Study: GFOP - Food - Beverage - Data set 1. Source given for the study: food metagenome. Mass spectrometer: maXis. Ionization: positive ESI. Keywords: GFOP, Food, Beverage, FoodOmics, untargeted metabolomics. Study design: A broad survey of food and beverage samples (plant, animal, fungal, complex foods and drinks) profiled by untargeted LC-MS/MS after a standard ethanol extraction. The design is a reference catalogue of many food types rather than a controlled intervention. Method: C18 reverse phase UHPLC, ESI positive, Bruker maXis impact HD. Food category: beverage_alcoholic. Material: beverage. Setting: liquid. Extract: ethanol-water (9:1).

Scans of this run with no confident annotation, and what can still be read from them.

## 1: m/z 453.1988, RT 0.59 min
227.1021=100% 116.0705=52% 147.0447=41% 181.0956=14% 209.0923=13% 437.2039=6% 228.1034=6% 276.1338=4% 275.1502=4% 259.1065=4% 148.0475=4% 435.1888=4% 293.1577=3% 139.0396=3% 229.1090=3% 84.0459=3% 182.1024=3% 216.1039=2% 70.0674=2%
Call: Tentative composition C20H29N4O8+.
Peak assignments: 276.1338 C14H18N3O3+; 209.0923 C10H13N2O3+; 147.0447 C9H7O2+; 116.0705 C5H10NO2+

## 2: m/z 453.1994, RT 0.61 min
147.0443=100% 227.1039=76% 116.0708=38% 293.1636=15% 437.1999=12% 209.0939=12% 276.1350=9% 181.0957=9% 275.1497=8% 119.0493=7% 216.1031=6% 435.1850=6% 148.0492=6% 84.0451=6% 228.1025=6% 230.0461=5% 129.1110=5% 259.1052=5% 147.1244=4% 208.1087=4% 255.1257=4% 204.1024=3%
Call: Tentative composition C20H29N4O8+.
Peak assignments: 293.1636 C16H23NO4+•; 276.1350 C14H18N3O3+; 259.1052 C9H15N4O5+; 230.0461 C12H8NO4+; 228.1025 C14H14NO2+; 227.1039 C10H15N2O4+; 216.1031 C13H14NO2+; 208.1087 C10H14N3O2+; 147.1244 C5H15N4O+; 147.0443 C9H7O2+; 119.0493 C8H7O+; 116.0708 C5H10NO2+; 84.0451 C4H6NO+

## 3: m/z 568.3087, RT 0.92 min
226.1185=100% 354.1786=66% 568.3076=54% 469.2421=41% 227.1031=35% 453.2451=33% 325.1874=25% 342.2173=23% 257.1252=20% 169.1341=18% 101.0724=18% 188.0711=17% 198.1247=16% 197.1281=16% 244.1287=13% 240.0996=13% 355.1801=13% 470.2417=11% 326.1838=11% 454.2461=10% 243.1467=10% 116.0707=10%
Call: Low-mass fragments fit 169.1341 C9H17N2O+, 116.0707 C5H10NO2+.

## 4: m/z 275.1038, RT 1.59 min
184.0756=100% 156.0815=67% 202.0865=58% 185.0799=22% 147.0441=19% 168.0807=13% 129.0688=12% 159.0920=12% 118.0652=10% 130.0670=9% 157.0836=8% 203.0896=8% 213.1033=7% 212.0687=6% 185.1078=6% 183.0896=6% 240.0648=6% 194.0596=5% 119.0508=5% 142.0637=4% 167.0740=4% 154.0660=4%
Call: Candidate ion formulas, none certain: C14H15N2O4+ (69% of fragment height). Low-mass fragments fit 159.0920 C10H11N2+, 156.0815 C11H10N+, 118.0652 C8H8N+.

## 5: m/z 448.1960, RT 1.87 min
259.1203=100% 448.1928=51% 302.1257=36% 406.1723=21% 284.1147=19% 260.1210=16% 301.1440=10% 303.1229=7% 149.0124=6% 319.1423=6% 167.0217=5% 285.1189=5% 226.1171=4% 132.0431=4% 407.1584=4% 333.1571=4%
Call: Tentatively NC1=NC2NCC(CNc3ccc(C(=O)NC(CCC(=O)O)C(=O)O)cc3)NC2C(=O)N1 (C19H25N7O6, [M+H]+). Class: Carboxylic acids and derivatives.
Peak assignments: 448.1928 C19H26N7O6+ (precursor); 406.1723 C18H24N5O6+; 302.1257 C14H16N5O3+; 259.1203 C13H15N4O2+
Ranked candidates for C19H25N7O6 [M+H]+: NC1=NC2NCC(CNc3ccc(C(=O)NC(CCC(=O)O)C(=O)O)cc3)NC2C(=O)N1 (0.57); not listed (0.43)

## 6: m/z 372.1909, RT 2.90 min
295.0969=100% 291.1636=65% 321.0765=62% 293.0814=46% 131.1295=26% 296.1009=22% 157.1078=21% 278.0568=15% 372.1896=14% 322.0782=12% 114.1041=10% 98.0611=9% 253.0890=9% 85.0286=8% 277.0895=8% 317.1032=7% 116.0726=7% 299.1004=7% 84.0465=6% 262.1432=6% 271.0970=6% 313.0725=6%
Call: Low-mass fragments fit 131.1295 C5H15N4+, 98.0611 C5H8NO+, 85.0286 C4H5O2+.

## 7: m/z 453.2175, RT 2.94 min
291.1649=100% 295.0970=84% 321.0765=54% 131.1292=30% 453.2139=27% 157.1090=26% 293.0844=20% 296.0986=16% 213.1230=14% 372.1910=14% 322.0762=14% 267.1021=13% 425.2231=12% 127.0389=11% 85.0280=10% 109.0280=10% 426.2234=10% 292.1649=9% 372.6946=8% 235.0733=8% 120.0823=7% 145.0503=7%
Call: Neutral losses: CO to 425.2231, C6H10O5 to 291.1649. Low-mass fragments fit 131.1292 C5H15N4+, 85.0280 C4H5O2+.

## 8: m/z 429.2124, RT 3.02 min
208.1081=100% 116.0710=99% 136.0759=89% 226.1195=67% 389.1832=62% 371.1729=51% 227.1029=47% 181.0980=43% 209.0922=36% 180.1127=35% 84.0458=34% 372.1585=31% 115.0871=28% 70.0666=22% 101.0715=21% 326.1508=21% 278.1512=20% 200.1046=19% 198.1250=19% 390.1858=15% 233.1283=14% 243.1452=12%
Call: Tentative composition C20H30N4NaO5+. This ion alone may not settle the call.
Peak assignments: 326.1508 C18H20N3O3+; 243.1452 C10H19N4O3+; 233.1283 C13H17N2O2+; 227.1029 C10H15N2O4+; 226.1195 C10H16N3O3+; 209.0922 C10H13N2O3+; 208.1081 C10H14N3O2+; 181.0980 C9H13N2O2+; 136.0759 C8H10NO+; 116.0710 C5H10NO2+; 115.0871 C5H11N2O+; 101.0715 C4H9N2O+

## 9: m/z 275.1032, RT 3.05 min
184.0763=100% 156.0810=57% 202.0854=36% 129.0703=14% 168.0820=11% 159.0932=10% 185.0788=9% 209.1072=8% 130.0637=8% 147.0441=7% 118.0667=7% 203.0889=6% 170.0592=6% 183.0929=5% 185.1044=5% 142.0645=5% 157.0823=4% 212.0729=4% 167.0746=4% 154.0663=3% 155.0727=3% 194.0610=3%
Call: Low-mass fragments fit 156.0810 C11H10N+, 129.0703 C10H9+.

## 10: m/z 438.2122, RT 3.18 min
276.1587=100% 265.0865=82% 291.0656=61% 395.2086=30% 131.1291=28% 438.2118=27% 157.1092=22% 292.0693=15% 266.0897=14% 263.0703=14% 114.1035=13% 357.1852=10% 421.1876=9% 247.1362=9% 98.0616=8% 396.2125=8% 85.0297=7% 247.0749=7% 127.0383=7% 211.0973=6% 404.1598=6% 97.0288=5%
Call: Candidate ion formulas, none certain: C23H28N5O4+ (83% of fragment height). Neutral losses: C6H10O5 to 276.1587. Low-mass fragments fit 131.1291 C5H15N4+, 97.0288 C5H5O2+.

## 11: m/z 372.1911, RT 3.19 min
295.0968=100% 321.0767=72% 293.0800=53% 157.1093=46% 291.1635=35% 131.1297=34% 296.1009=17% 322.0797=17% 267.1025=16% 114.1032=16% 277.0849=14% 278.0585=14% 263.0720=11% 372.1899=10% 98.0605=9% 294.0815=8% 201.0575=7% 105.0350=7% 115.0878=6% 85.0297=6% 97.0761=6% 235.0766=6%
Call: Low-mass fragments fit 131.1297 C5H15N4+, 115.0878 C5H11N2O+, 98.0605 C5H8NO+, 97.0761 C5H9N2+.

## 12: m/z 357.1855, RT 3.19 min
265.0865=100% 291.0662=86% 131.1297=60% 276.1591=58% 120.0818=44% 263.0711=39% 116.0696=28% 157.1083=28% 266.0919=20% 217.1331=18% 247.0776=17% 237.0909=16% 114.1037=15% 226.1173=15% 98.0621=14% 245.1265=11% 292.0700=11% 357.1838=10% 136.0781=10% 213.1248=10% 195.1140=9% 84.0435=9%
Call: Low-mass fragments fit 157.1083 C6H13N4O+, 131.1297 C5H15N4+, 120.0818 C8H10N+. Often a marker: 120.0818 (phenylalanine immonium); isomers are possible.

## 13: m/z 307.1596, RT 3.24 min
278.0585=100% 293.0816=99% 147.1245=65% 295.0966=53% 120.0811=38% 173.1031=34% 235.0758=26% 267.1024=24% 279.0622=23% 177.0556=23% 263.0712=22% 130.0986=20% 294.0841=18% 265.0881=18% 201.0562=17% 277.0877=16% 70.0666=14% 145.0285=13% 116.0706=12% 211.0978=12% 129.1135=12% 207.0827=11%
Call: Reads as metal adduct ion.

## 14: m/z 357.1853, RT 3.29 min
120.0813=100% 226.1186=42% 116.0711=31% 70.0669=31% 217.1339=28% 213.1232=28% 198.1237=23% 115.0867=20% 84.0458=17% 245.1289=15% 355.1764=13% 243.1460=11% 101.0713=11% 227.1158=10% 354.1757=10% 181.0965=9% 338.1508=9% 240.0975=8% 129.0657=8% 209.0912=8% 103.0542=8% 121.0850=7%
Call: Low-mass fragments fit 129.0657 C5H9N2O2+, 120.0813 C8H10N+, 116.0711 C5H10NO2+, 115.0867 C5H11N2O+, 103.0542 C8H7+, 101.0713 C4H9N2O+. Often a marker: 120.0813 (phenylalanine immonium); isomers are possible.

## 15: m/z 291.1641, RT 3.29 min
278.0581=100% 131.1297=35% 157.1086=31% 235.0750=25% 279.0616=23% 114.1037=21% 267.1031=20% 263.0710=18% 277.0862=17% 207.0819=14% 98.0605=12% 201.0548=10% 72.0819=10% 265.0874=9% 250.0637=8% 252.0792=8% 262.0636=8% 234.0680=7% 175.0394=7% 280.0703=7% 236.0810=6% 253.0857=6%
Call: Low-mass fragments fit 131.1297 C5H15N4+.

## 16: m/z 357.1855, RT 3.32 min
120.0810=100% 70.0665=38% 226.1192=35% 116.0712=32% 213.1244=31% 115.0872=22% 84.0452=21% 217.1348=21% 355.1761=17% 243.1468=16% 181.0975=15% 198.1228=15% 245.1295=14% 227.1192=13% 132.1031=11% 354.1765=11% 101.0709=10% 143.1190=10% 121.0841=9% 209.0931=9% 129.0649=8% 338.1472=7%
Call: Low-mass fragments fit 143.1190 C7H15N2O+, 132.1031 C6H14NO2+, 120.0810 C8H10N+, 116.0712 C5H10NO2+, 115.0872 C5H11N2O+, 101.0709 C4H9N2O+, 84.0452 C4H6NO+. Often a marker: 120.0810 (phenylalanine immonium), 84.0452 (glutamate or glutamine fragment); isomers are possible.

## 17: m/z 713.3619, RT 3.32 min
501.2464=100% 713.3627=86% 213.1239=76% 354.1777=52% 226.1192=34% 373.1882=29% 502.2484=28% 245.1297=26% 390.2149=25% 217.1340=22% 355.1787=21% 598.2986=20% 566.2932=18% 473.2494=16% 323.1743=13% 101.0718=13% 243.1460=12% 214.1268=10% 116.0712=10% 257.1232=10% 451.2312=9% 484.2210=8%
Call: Candidate ion formulas, none certain: C33H53N4O13+ (97% of fragment height). Low-mass fragments fit 116.0712 C5H10NO2+, 101.0718 C4H9N2O+.

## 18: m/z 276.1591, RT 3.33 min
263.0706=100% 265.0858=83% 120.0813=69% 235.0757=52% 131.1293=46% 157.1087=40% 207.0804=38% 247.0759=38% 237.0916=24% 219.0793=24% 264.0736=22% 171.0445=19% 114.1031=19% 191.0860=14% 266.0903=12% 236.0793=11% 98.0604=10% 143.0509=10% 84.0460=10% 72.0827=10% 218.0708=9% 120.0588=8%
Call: Low-mass fragments fit 157.1087 C6H13N4O+, 131.1293 C5H15N4+, 120.0813 C8H10N+, 98.0604 C5H8NO+. Often a marker: 120.0813 (phenylalanine immonium); isomers are possible.

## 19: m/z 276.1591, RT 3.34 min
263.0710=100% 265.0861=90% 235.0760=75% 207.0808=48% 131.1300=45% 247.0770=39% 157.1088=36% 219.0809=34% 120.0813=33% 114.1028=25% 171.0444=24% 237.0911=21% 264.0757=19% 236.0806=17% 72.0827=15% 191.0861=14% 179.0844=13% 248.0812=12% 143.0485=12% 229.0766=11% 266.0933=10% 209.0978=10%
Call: Low-mass fragments fit 157.1088 C6H13N4O+, 131.1300 C5H15N4+, 120.0813 C8H10N+, 114.1028 C5H12N3+. Often a marker: 120.0813 (phenylalanine immonium); isomers are possible.

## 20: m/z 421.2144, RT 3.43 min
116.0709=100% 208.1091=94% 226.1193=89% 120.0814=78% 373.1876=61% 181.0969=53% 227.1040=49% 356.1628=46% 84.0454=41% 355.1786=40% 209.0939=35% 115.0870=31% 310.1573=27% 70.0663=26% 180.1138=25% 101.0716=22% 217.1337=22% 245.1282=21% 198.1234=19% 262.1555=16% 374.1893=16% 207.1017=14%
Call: Low-mass fragments fit 120.0814 C8H10N+, 116.0709 C5H10NO2+, 115.0870 C5H11N2O+, 101.0716 C4H9N2O+, 84.0454 C4H6NO+. Often a marker: 120.0814 (phenylalanine immonium), 84.0454 (glutamate or glutamine fragment); isomers are possible.

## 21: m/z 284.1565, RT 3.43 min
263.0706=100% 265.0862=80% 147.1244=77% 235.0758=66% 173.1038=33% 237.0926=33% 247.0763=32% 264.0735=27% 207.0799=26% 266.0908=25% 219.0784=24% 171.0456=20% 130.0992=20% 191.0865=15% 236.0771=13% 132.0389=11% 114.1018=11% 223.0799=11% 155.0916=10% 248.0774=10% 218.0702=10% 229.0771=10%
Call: Low-mass fragments fit 147.1244 C5H15N4O+.

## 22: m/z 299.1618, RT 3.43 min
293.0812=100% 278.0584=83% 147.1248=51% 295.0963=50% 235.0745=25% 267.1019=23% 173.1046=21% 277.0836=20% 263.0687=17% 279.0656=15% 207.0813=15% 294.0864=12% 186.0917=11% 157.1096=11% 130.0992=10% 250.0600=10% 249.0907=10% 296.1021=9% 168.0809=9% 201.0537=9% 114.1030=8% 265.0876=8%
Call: Low-mass fragments fit 147.1248 C5H15N4O+, 114.1030 C5H12N3+.
